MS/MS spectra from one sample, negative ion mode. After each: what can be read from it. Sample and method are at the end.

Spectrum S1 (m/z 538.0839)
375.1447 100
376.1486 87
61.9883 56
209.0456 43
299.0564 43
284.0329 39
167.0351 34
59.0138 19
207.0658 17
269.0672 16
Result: Small ions: 59.0138 C2H3O2-. Collision energy 27.5.

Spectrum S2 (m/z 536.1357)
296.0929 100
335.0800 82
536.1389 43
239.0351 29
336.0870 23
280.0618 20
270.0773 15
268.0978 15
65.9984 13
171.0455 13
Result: Ranked ion formulas (unconfirmed): C31H22NO8- 0.90. The first would be C31H23NO8 as [M-H]-. Under C31H22NO8-: fragment formulas: 336.0870 C19H14NO5-, 296.0929 C17H14NO4-, 280.0618 C16H10NO4-, 270.0773 C15H12NO4-, 268.0978 C16H14NO3-, 171.0455 C11H7O2-, 65.9984 C3NO-. Collision energy 27.5.

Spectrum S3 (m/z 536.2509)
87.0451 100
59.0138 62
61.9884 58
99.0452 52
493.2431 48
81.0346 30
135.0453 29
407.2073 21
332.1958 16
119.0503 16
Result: Small ions: 99.0452 C5H7O2-, 87.0451 C4H7O2-, 81.0346 C5H5O-, 59.0138 C2H3O2-. Collision energy 27.5.

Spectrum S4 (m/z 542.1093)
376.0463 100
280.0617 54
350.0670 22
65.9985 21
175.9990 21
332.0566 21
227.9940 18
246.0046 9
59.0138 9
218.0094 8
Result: Ranked ion formulas (unconfirmed): C29H20NO10- 0.89. The first would be C29H21NO10 as [M-H]-. Under C29H20NO10-: fragments: 350.0670 C19H12NO6-, 332.0566 C19H10NO5-, 280.0617 C16H10NO4-, 65.9985 C3NO-, 59.0138 C2H3O2-. Collision energy 27.5.

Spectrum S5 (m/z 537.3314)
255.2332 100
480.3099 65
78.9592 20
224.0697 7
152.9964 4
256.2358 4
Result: C25H50N2O8P-; most likely C25H51N2O8P as [M-H]-. No structure assigned. Collision energy 27.5.
Peaks:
  78.9592 = O3P-
  152.9964 = C3H6O5P-
  224.0697 = C7H15NO5P-
  255.2332 = C16H31O2-
  480.3099 = C23H47NO7P-
Ranked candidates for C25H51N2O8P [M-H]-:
  CCCCCCCCCCCCCCCC(=O)OCC(COP(=O)(O)OCCN(C)C)OC(=O)NC (in silico), p=0.15
  not listed, p=0.85

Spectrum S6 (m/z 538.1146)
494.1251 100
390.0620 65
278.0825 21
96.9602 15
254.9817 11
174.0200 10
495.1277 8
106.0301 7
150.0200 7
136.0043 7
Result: Ranked ion formulas (unconfirmed): C30H20NO9- 0.84. The first would be C30H21NO9 as [M-H]-. Under C30H20NO9-: peaks explained: 494.1251 C29H20NO7-, 390.0620 C21H12NO7-, 278.0825 C17H12NO3-, 150.0200 C7H4NO3-, 106.0301 C6H4NO-. Losses from the precursor: CO2 to 494.1251. Collision energy 27.5.

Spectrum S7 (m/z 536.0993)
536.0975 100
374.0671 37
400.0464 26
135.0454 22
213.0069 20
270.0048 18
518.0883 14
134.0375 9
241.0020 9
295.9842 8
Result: C30H18NO9-; most likely C30H19NO9 as [M-H]-. No structure assigned. Collision energy 27.5.
Peaks:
  134.0375 = C8H6O2-•
  135.0454 = C8H7O2-
  374.0671 = C21H12NO6-
  518.0883 = C30H16NO8-
  536.0975 = precursor

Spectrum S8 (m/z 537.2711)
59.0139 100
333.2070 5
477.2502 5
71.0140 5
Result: Best ion formula, uncertain: C28H41O10-. The call may need more than this one scan. Collision energy 27.5.
Peaks:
  59.0139 = C2H3O2-
  71.0140 = C3H3O2-
  333.2070 = C20H29O4-
  477.2502 = C26H37O8-

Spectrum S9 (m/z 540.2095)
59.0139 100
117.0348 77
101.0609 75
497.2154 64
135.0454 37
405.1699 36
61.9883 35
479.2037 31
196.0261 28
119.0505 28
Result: Small ions: 101.0609 C5H9O2-, 59.0139 C2H3O2-. Collision energy 27.5.

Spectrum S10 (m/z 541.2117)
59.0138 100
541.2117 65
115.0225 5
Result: Ranked ion formulas (unconfirmed): C26H37O10S- 0.51. The first would be C26H38O10S as [M-H]-. Under C26H37O10S-: fragments: 115.0225 C5H7OS-, 59.0138 C2H3O2-. Collision energy 27.5.

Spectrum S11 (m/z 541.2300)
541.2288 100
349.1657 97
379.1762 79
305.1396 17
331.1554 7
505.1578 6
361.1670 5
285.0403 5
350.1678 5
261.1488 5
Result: Best ion formula, uncertain: C26H37O12-. Collision energy 27.5.
Peaks:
  285.0403 = C15H9O6-
  305.1396 = C17H21O5-
  331.1554 = C19H23O5-
  349.1657 = C19H25O6-
  361.1670 = C20H25O6-
  379.1762 = C20H27O7-
  541.2288 = precursor

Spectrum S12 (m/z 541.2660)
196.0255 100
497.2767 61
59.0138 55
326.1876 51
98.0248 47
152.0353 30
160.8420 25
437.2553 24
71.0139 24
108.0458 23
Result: Losses from the precursor: CO2 to 497.2767. Small ions: 108.0458 C6H6NO-, 98.0248 C4H4NO2-, 71.0139 C3H3O2-, 59.0138 C2H3O2-. Collision energy 27.5.

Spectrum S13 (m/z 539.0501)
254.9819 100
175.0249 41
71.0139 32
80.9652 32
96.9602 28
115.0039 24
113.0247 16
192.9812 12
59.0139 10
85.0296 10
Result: Best ion formula, uncertain: C22H19O14S-. Collision energy 27.5.
Peaks:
  59.0139 = C2H3O2-
  71.0139 = C3H3O2-
  80.9652 = HO3S-
  85.0296 = C4H5O2-
  96.9602 = HO4S-
  113.0247 = C5H5O3-
  115.0039 = C4H3O4-
  175.0249 = C6H7O6-
  192.9812 = C5H5O6S-
  254.9819 = C6H7O9S-

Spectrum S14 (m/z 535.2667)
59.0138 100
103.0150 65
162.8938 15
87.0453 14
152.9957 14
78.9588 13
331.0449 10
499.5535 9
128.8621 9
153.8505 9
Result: Small ions: 87.0453 C4H7O2-, 59.0138 C2H3O2-. Collision energy 27.5.

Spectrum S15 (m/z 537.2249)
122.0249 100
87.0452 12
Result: Ranked ion formulas (unconfirmed): C29H33N2O8- 0.37. Small ions: 87.0452 C4H7O2-. Collision energy 27.5.

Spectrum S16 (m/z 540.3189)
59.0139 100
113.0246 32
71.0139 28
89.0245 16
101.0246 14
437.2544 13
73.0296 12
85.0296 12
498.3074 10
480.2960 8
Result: Best ion formula, uncertain: C28H46NO9-. Collision energy 27.5.
Peaks:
  59.0139 = C2H3O2-
  71.0139 = C3H3O2-
  73.0296 = C3H5O2-
  85.0296 = C4H5O2-
  89.0245 = C3H5O3-
  101.0246 = C4H5O3-
  113.0246 = C5H5O3-
  437.2544 = C24H37O7-
  480.2960 = C26H42NO7-
  498.3074 = C26H44NO8-

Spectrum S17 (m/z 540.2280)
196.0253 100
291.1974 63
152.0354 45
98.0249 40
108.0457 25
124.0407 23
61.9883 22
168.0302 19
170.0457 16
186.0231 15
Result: Ranked ion formulas (unconfirmed): C26H38NO9S- 0.87. Under C26H38NO9S-: fragments: 291.1974 C18H27O3-, 196.0253 C8H6NO5-, 186.0231 C7H8NO3S-, 170.0457 C7H8NO4-, 168.0302 C7H6NO4-, 152.0354 C7H6NO3-, 124.0407 C6H6NO2-, 108.0457 C6H6NO-, 98.0249 C4H4NO2-. Collision energy 27.5.

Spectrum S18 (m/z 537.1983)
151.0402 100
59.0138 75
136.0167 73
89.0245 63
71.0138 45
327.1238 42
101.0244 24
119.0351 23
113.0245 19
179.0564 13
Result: [M-H]- of C26H34O12; probably Tanegoside (Not validated), COc1cc(C2OCC(C(OC3OC(CO)C(O)C(O)C3O)c3ccc(O)c(OC)c3)C2CO)ccc1O or a near isomer. Collision energy 27.5.
Peaks:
  59.0138 = C2H3O2-
  71.0138 = C3H3O2-
  89.0245 = C3H5O3-
  101.0244 = C4H5O3-
  113.0245 = C5H5O3-
  119.0351 = C4H7O4-
  136.0167 = C7H4O3-•
  151.0402 = C8H7O3-
  179.0564 = C6H11O6-
  327.1238 = C19H19O5-
Ranked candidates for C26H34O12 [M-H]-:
  Tanegoside (Not validated), COc1cc(C2OCC(C(OC3OC(CO)C(O)C(O)C3O)c3ccc(O)c(OC)c3)C2CO)ccc1O, p=0.15
  COc1cc(C(O)C2COC(c3ccc(O)c(OC)c3)C2COC2OC(CO)C(O)C(O)C2O)ccc1O, p=0.04
  not listed, p=0.81

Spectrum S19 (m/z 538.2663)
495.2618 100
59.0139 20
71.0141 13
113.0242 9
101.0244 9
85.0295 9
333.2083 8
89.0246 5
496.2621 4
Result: Ranked ion formulas (unconfirmed): C27H40NO10- 0.85. The first would be C27H41NO10 as [M-H]-. Under C27H40NO10-: fragments: 495.2618 C26H39O9-, 333.2083 C20H29O4-, 113.0242 C5H5O3-, 101.0244 C4H5O3-, 89.0246 C3H5O3-, 85.0295 C4H5O2-, 71.0141 C3H3O2-, 59.0139 C2H3O2-. Losses from the precursor: HNCO to 495.2618. Collision energy 27.5.

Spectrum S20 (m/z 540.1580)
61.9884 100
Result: Ranked ion formulas (unconfirmed): C24H31ClN3O7S- 0.10. Collision energy 27.5.

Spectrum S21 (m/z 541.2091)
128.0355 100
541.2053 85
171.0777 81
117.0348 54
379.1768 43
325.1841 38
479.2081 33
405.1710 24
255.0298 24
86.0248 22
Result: Ranked ion formulas (unconfirmed): C30H29N4O6- 0.34. Small ions: 171.0777 C7H11N2O3-, 128.0355 C5H6NO3-, 86.0248 C3H4NO2-. Collision energy 27.5.

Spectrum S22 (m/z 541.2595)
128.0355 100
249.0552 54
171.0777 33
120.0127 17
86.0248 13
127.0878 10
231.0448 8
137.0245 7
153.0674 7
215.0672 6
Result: Ranked ion formulas (unconfirmed): C26H41N2O8S- 0.68. The first would be C26H42N2O8S as [M-H]-. Under C26H41N2O8S-: assigned ions: 215.0672 C8H11N2O5-, 171.0777 C7H11N2O3-, 153.0674 C7H9N2O2-, 137.0245 C7H5O3-, 128.0355 C5H6NO3-, 127.0878 C6H11N2O-, 120.0127 C3H6NO2S-, 86.0248 C3H4NO2-. Collision energy 27.5.

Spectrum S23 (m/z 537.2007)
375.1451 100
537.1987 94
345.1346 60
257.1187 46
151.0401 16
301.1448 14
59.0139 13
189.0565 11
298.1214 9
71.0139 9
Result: Small ions: 71.0139 C3H3O2-, 59.0139 C2H3O2-. Collision energy 27.5.

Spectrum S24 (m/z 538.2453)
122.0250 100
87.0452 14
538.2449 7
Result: Ranked ion formulas (unconfirmed): C30H36NO8- 0.86. The first would be C30H37NO8 as [M-H]-. Under C30H36NO8-: main product ions: 122.0250 C6H4NO2-, 87.0452 C4H7O2-. Collision energy 27.5.

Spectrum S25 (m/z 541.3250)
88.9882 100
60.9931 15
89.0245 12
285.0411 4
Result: Ranked ion formulas (unconfirmed): C26H45N4O8- 0.32. Small ions: 89.0245 C3H5O3-. Collision energy 27.5.

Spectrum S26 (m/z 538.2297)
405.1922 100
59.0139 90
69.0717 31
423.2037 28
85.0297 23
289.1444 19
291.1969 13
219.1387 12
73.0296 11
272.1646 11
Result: Best ion formula, uncertain: C26H36NO11-. Collision energy 27.5.
Peaks:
  59.0139 = C2H3O2-
  69.0717 = C5H9-
  73.0296 = C3H5O2-
  85.0297 = C4H5O2-
  219.1387 = C14H19O2-
  289.1444 = C17H21O4-
  291.1969 = C18H27O3-
  405.1922 = C22H29O7-
  423.2037 = C22H31O8-

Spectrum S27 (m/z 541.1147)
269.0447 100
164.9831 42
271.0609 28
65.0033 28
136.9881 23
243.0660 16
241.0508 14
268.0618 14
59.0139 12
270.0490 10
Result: Composition C30H21O10-; not identified further. Collision energy 27.5.

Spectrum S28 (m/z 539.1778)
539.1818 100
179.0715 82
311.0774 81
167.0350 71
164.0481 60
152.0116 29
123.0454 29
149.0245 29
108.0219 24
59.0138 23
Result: Ranked ion formulas (unconfirmed): C25H31O13- 0.87; C26H35O8S2- 0.09. The first would be C25H32O13 as [M-H]-. Under C25H31O13-: peaks explained: 311.0774 C14H15O8-, 179.0715 C10H11O3-, 167.0350 C8H7O4-, 149.0245 C8H5O3-, 123.0454 C7H7O2-, 59.0138 C2H3O2-. Collision energy 27.5.

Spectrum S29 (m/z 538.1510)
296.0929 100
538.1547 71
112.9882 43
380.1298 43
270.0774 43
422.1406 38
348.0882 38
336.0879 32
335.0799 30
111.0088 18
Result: Ranked ion formulas (unconfirmed): C31H24NO8- 0.86. The first would be C31H25NO8 as [M-H]-. Under C31H24NO8-: main product ions: 422.1406 C27H20NO4-, 380.1298 C25H18NO3-, 348.0882 C20H14NO5-, 336.0879 C19H14NO5-, 296.0929 C17H14NO4-, 270.0774 C15H12NO4-, 112.9882 C4HO4-, 111.0088 C5H3O3-. Collision energy 27.5.

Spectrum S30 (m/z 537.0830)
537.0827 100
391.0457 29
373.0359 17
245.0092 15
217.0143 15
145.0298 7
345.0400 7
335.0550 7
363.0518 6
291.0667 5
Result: [M-H]- of C30H18O10; best candidate, uncertain: 8,8''-Bibaicalein, O=c1cc(-c2ccccc2)oc2c(-c3c(O)c(O)c(O)c4c(=O)cc(-c5ccccc5)oc34)c(O)c(O)c(O)c12. Collision energy 27.5.
Peaks:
  145.0298 = C9H5O2-
  291.0667 = C18H11O4-
  363.0518 = C20H11O7-
  391.0457 = C21H11O8-
  537.0827 = precursor
Ranked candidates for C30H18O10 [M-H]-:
  8,8''-Bibaicalein, O=c1cc(-c2ccccc2)oc2c(-c3c(O)c(O)c(O)c4c(=O)cc(-c5ccccc5)oc34)c(O)c(O)c(O)c12, p=0.63
  not listed, p=0.37

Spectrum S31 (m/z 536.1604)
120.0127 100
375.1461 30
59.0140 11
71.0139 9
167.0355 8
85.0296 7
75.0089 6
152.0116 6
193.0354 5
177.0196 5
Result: Ranked ion formulas (unconfirmed): C25H30NO10S- 0.23. Small ions: 85.0296 C4H5O2-, 75.0089 C2H3O3-, 71.0139 C3H3O2-, 59.0140 C2H3O2-. Collision energy 27.5.

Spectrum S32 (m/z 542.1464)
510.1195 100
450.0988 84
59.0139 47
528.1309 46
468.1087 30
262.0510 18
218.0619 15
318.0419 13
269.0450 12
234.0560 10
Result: Best ion formula, uncertain: C30H24NO9-. Collision energy 27.5.
Peaks:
  59.0139 = C2H3O2-
  218.0619 = C15H8NO-
  234.0560 = C15H8NO2-
  269.0450 = C15H9O5-
  450.0988 = C27H16NO6-
  468.1087 = C27H18NO7-
  510.1195 = C29H20NO8-
  528.1309 = C29H22NO9-

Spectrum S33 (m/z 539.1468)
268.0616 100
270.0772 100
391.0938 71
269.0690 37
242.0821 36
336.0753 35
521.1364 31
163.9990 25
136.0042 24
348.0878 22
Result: Ranked ion formulas (unconfirmed): C30H23N2O8- 0.31. Losses from the precursor: H2O to 521.1364. Collision energy 27.5.

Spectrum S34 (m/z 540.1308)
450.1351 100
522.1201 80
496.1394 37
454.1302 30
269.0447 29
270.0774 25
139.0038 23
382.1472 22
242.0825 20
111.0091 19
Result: Best ion formula, uncertain: C30H22NO9-. Collision energy 27.5.
Peaks:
  111.0091 = C5H3O3-
  242.0825 = C14H12NO3-
  270.0774 = C15H12NO4-
  450.1351 = C28H20NO5-
  454.1302 = C27H20NO6-
  496.1394 = C29H22NO7-
  522.1201 = C30H20NO8-

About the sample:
Source given for the study: Scutellaria barbata
Acquired on: Q Exactive
Dataset: Reference metabolome of Scutellaria barbata, several tissues, redundant spectra removed
